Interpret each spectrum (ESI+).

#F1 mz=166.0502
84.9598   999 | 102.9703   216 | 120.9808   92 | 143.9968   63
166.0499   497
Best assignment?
Reads as calcium adduct ion (CaC2H12N3O3+). RT = 0.7 min

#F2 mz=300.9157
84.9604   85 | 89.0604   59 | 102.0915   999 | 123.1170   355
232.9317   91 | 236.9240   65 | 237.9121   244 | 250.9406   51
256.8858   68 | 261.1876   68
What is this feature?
Small ions: 89.0604 C4H9O2+. No formula scored well. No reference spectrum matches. RT = 0.8 min

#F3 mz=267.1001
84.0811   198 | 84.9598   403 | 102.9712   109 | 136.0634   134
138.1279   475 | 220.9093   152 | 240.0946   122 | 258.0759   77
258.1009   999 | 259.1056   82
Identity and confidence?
Small ions: 138.1279 C9H16N+, 84.0811 C5H10N+. Possible markers: 84.0811 (lysine or pipecolate immonium). No formula scored well. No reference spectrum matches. RT = 2.9 min

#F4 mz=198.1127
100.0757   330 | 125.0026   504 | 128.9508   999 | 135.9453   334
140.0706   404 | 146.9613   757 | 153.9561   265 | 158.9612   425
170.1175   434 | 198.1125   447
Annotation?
Best ion formula, uncertain: C10H16NO3+. This spectrum alone may not be enough to confirm it. Some main peaks are unassigned, so the spectrum may be mixed. RT = 3.1 min

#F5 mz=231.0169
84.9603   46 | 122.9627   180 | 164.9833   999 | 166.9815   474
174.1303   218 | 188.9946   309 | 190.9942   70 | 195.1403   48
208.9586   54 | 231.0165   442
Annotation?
Likely inorganic or metal-containing ion. RT = 3.5 min

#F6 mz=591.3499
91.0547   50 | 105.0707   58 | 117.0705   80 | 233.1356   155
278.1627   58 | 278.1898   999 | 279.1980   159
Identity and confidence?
Small ions: 117.0705 C9H9+, 105.0707 C8H9+, 91.0547 C7H7+. No formula scored well. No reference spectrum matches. RT = 3.8 min

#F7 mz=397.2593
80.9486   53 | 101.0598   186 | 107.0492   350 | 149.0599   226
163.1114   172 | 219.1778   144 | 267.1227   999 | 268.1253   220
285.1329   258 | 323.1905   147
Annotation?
Tentatively CC(C)(C)c1cc(CCC(=O)OCC(CO)(CO)CO)cc(C(C)(C)C)c1O (C22H36O6, [M+H]+). RT = 4.6 min.
Fragment ions: 101.0598 C5H9O2+; 107.0492 C7H7O+; 149.0599 C9H9O2+; 163.1114 C11H15O+; 267.1227 C14H19O5+; 285.1329 C14H21O6+
Chance of each structure for C22H36O6 [M+H]+: CC(C)(C)c1cc(CCC(=O)OCC(CO)(CO)CO)cc(C(C)(C)C)c1O 70%; CC(C)(C)c1cc(CCC(=O)C(O)C(CO)(CO)CO)cc(C(C)(C)C)c1O 3%; other 27%

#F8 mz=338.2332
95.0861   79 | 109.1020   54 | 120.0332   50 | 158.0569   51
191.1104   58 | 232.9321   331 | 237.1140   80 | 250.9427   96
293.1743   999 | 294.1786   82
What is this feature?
Neutral losses: C2H7N to 293.1743. Small ions: 109.1020 C8H13+, 95.0861 C7H11+. No formula scored well. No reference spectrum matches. RT = 4.6 min

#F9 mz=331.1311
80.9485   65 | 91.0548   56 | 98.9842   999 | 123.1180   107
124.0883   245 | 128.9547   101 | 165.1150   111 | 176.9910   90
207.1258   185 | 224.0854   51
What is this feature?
Small ions: 123.1180 C9H15+, 91.0548 C7H7+. No formula scored well. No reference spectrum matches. RT = 4.7 min

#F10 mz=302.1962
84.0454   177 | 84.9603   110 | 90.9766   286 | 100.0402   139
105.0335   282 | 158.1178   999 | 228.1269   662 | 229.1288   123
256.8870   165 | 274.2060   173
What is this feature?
Ion C15H28NO5+, likely [M+H]+ of C15H27NO5; structure open. Likely class: Carboxylic acids and derivatives. RT = 4.7 min.
Fragment ions: 84.0454 C4H6NO+; 100.0402 C4H6NO2+; 105.0335 C7H5O+; 158.1178 C8H16NO2+
Chance of each structure for C15H27NO5 [M+H]+: dibutyl (2S)-2-acetamidopentanedioate, CCCCOC(=O)CCC(NC(C)=O)C(=O)OCCCC 10%; other 90%

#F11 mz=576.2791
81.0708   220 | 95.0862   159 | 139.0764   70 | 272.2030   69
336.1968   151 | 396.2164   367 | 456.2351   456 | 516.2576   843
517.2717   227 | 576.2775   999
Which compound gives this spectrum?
Neutral losses: C2H4O2 to 516.2576, C6H12O6 to 396.2164. Small ions: 139.0764 C8H11O2+, 95.0862 C7H11+, 81.0708 C6H9+. No formula scored well. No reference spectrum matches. RT = 4.8 min

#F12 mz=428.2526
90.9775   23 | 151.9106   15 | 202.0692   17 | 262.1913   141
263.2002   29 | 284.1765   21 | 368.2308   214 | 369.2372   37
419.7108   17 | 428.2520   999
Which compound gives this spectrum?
Ion C22H35N3NaO4+, likely [M+Na]+ of C22H35N3O4; structure open. RT = 4.9 min.
Fragment ions: 262.1913 C15H24N3O+; 263.2002 C17H27O2+; 284.1765 C17H22N3O+; 368.2308 C20H31N3NaO2+; 369.2372 C20H32N3NaO2+•; 428.2520 C22H35N3NaO4+ precursor

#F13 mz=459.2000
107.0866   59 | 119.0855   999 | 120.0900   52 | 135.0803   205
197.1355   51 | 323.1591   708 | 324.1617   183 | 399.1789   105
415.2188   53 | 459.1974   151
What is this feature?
Ion C23H32NaO8+, likely [M+Na]+ of C23H32O8; structure open. This ion alone may not settle the call. RT = 5.1 min.
Fragment ions: 107.0866 C8H11+; 119.0855 C9H11+; 135.0803 C9H11O+; 399.1789 C21H28NaO6+; 459.1974 C23H32NaO8+ precursor

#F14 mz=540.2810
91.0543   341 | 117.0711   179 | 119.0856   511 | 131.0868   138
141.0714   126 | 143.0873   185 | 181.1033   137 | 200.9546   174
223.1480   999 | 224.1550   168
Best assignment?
Ion C27H42NO10+, likely [M+NH4]+ of C27H38O10; structure open. This ion alone may not settle the call. RT = 5.1 min.
Fragment ions: 91.0543 C7H7+; 119.0856 C9H11+; 223.1480 C17H19+; 224.1550 C17H20+•

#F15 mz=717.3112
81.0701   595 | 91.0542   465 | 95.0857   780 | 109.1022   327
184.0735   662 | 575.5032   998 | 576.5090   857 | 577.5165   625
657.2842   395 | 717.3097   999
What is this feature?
Small ions: 109.1022 C8H13+, 95.0857 C7H11+, 91.0542 C7H7+, 81.0701 C6H9+. Possible markers: 91.0542 (benzyl or tropylium). No formula scored well. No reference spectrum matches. RT = 5.2 min

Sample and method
Organism: Zea mays
MS platform: Q-Exactive
Preparation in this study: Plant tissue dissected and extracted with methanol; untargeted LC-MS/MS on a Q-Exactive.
Extract: methanol
Treatment: untreated control
Material: corn plant tissue
Project: Corn-Bacillus Interaction V
Tags: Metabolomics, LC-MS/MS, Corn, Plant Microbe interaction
